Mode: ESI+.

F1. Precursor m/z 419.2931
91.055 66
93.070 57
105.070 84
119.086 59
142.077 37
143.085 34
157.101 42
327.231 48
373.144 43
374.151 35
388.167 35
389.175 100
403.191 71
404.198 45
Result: Fragments with one fitting formula: 157.101 C12H13+, 143.085 C11H11+, 119.086 C9H11+, 105.070 C8H9+, 93.070 C7H9+, 91.055 C7H7+. Formula: undetermined. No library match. Observed at 1175 s.

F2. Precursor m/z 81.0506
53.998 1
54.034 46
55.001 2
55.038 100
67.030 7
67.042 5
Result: Formula: undetermined. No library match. Observed at 1233 s.

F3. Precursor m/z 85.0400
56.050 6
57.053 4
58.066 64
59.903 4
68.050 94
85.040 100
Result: Formula: undetermined. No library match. Observed at 1245 s.

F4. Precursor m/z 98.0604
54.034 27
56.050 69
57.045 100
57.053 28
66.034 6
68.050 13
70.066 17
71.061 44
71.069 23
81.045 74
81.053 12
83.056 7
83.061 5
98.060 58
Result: Neutral losses: CO to 70.066, CH2O to 68.050, C2H2O to 56.050. Fragments with one fitting formula: 70.066 C4H8N+, 68.050 C4H6N+, 66.034 C4H4N+, 57.045 C2H5N2+, 56.050 C3H6N+, 54.034 C3H4N+. Formula: undetermined. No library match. Observed at 1261 s.

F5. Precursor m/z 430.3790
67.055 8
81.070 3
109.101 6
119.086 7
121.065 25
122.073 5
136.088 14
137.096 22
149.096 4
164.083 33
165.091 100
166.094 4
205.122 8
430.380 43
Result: Fragments with one fitting formula: 119.086 C9H11+, 109.101 C8H13+, 67.055 C5H7+. Formula: undetermined. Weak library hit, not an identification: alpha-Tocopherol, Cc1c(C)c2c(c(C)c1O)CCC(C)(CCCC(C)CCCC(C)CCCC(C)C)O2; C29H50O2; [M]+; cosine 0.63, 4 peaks. Observed at 1265 s.

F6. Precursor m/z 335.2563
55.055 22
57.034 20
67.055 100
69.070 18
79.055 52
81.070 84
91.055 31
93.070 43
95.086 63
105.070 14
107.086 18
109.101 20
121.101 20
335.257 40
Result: Tentatively the lipid MG 18:3 (C21H36O4, [M+H-H2O]+). Observed at 1294 s.
Fragment ions: 55.055: C4H7+; 57.034: C3H5O+; 67.055: C5H7+; 69.070: C5H9+; 79.055: C6H7+; 81.070: C6H9+; 91.055: C7H7+; 93.070: C7H9+; 95.086: C7H11+; 105.070: C8H9+; 107.086: C8H11+; 109.101: C8H13+; 121.101: C9H13+; 335.257: C21H35O3+ (precursor)

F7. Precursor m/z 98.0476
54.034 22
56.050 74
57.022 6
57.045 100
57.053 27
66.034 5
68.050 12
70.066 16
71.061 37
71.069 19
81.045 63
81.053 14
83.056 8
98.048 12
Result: Fragments with one fitting formula: 81.045 C4H5N2+, 68.050 C4H6N+, 66.034 C4H4N+, 57.045 C2H5N2+, 56.050 C3H6N+, 54.034 C3H4N+. Formula: undetermined. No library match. Observed at 1311 s.

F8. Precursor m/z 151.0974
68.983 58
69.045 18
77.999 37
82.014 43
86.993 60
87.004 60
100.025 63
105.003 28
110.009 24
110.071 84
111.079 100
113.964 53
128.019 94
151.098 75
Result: Ion formula C7H11N4+; adduct and structure open. Much of the strong signal is not assigned to this ion. Observed at 1317 s.

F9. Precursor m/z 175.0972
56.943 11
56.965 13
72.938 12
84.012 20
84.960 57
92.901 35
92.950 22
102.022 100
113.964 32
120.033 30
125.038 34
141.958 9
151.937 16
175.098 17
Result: Ion formula C9H11N4+; adduct and structure open. A better scan would help confirm this. Much of the strong signal is not assigned to this ion. Observed at 1317 s.

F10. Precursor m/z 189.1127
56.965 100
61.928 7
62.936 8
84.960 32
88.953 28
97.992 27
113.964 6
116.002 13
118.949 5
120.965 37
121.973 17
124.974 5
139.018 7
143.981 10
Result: Ion formula C10H13N4+; adduct and structure open. A better scan would help confirm this. Much of the strong signal is not assigned to this ion. Observed at 1318 s.

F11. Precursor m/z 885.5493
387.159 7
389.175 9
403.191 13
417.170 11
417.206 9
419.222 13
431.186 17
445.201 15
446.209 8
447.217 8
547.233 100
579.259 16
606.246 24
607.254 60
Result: [M+H]+ of C55H72N4O6; a weak lead is Pheophytin-b, C=Cc1c(C)c2cc3nc(c4c5[nH]c(cc6nc(cc1[nH]2)C(C=O)=C6CC)c(C)c5C(=O)C4C(=O)OC)C(CCC(=O)OCC=C(C)CCCC(C)CCCC(C)CCCC(C)C)C3C or something close to it. Likely class: Tetrapyrroles and derivatives. Observed at 1318 s.
Chance of each structure for C55H72N4O6 [M+H]+: 0.50 Pheophytin-b, C=Cc1c(C)c2cc3nc(c4c5[nH]c(cc6nc(cc1[nH]2)C(C=O)=C6CC)c(C)c5C(=O)C4C(=O)OC)C(CCC(=O)OCC=C(C)CCCC(C)CCCC(C)CCCC(C)C)C3C; 0.50 none of these
Fragment ions: 387.159: C25H23O4+; 389.175: C25H25O4+; 403.191: C26H27O4+; 419.222: C27H31O4+; 446.209: C26H28N3O4+; 547.233: C33H31N4O4+; 579.259: C34H35N4O5+; 606.246: C35H34N4O6+•; 607.254: C35H35N4O6+

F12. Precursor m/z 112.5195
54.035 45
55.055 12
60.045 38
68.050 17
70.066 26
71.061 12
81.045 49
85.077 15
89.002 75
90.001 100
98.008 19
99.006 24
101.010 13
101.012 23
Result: Formula: undetermined. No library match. Observed at 1322 s.

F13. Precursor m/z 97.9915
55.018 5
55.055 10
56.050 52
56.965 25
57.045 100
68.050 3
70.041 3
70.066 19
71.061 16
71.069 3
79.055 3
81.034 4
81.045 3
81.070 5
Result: Formula: undetermined. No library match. Observed at 1330 s.

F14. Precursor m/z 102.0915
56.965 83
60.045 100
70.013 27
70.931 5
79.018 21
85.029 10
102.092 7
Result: Neutral losses: C3H6 to 60.045. Fragments with one fitting formula: 60.045 C2H6NO+. Formula: undetermined. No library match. Observed at 1333 s.

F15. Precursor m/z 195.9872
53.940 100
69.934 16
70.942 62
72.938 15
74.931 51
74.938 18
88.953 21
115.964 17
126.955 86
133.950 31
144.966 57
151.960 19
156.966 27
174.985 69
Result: Likely inorganic or metal-containing ion. Observed at 1338 s.

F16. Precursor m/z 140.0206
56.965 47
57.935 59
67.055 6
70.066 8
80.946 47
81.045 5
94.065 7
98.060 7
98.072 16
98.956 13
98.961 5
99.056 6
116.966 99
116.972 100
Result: Likely inorganic or metal-containing ion. Observed at 1357 s.

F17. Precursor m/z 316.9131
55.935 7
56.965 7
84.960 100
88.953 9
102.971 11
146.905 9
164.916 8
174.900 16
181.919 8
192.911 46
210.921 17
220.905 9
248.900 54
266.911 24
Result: Likely inorganic or metal-containing ion. Observed at 1357 s.

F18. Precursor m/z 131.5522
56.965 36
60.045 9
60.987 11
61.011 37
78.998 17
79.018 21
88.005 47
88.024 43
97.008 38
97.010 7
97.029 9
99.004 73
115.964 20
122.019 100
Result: Formula: undetermined. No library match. Observed at 1378 s.

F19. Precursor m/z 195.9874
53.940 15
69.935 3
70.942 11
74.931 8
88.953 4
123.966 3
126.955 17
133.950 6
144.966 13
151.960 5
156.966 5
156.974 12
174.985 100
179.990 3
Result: Likely inorganic or metal-containing ion. Observed at 1390 s.

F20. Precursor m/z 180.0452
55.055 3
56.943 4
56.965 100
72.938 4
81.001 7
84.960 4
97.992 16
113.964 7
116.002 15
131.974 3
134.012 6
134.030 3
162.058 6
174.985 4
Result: Reads as calcium adduct ion (CaC8H12O2+). Observed at 1392 s.

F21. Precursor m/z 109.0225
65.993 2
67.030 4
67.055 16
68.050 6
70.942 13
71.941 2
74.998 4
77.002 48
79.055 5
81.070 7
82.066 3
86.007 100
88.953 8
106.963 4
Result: Formula: undetermined. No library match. Observed at 1395 s.

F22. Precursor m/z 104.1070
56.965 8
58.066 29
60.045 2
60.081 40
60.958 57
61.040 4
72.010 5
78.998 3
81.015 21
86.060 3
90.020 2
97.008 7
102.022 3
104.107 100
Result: Ion formula C5H14NO+; adduct and structure open. Observed at 1424 s.

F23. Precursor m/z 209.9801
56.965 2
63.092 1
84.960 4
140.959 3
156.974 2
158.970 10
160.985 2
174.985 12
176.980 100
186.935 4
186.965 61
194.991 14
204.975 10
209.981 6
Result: Likely inorganic or metal-containing ion. Observed at 1486 s.

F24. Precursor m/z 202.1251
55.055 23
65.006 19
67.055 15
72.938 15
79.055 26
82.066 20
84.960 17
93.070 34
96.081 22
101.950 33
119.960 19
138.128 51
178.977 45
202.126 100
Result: Likely 9-methanesulfinylnonanenitrile, C[S+]([O-])CCCCCCCCC#N or a close isomer (C10H19NOS, [M+H]+). Observed at 1486 s.
Chance of each structure for C10H19NOS [M+H]+: 0.35 9-methanesulfinylnonanenitrile, C[S+]([O-])CCCCCCCCC#N; 0.65 none of these
Fragment ions: 55.055: C4H7+; 65.006: CH5OS+; 67.055: C5H7+; 79.055: C6H7+; 82.066: C5H8N+; 93.070: C7H9+; 96.081: C6H10N+; 138.128: C9H16N+ (loss of CH4OS); 202.126: C10H20NOS+ (precursor)

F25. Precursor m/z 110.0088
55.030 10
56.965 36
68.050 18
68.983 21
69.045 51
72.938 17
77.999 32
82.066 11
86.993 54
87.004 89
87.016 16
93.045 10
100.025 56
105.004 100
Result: Reads as magnesium adduct ion (MgC3H4NO2+). Observed at 1489 s.

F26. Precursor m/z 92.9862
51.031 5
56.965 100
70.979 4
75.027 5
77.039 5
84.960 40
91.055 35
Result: Likely inorganic or metal-containing ion. Observed at 1489 s.

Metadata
Organism or sample type: Arabidopsis thaliana
Acquired on: Q Exactive
Extract: methanol-water (1:1)
Genotype: wild type (Col)
Setting: far-red enriched light
Time: 1 h after wounding
Method: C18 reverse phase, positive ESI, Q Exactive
Treatment: wounding
Material: leaves
Title: Athaliana WT mutant 0-6h positive mode
